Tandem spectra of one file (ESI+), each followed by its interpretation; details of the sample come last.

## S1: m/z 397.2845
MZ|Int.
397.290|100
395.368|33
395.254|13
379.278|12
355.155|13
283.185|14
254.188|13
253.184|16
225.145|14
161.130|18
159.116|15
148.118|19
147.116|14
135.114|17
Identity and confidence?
Ion formula probably C25H37N2O2+. Another ion of the same compound would help confirm this. Observed at 358 s.

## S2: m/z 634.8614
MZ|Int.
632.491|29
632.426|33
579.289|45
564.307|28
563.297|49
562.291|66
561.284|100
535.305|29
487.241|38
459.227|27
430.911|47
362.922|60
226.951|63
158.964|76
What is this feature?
Reads as inorganic or metal-containing ion. This scan alone may not settle the call. Observed at 625 s.

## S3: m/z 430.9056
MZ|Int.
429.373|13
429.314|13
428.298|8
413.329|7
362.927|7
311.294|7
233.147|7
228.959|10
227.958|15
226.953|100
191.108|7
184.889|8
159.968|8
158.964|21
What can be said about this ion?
Reads as inorganic or metal-containing ion. This scan alone may not settle the call. Observed at 629 s.

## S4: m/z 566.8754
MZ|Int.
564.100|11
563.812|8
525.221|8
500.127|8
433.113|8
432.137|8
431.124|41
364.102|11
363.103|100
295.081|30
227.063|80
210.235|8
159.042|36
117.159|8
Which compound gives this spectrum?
Reads as inorganic or metal-containing ion. This scan alone may not settle the call. Observed at 718 s.

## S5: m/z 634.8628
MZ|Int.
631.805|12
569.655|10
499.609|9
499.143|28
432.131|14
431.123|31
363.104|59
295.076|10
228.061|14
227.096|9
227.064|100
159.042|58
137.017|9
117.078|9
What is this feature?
Reads as inorganic or metal-containing ion. This scan alone may not settle the call. Observed at 720 s.

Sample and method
Source: Cyanobacteria
Instrument: maXis
Preparation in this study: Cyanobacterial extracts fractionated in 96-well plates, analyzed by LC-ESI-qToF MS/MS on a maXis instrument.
Method: LC-ESI-qToF MS/MS, maXis
Study: Cyanobacteria
Accession: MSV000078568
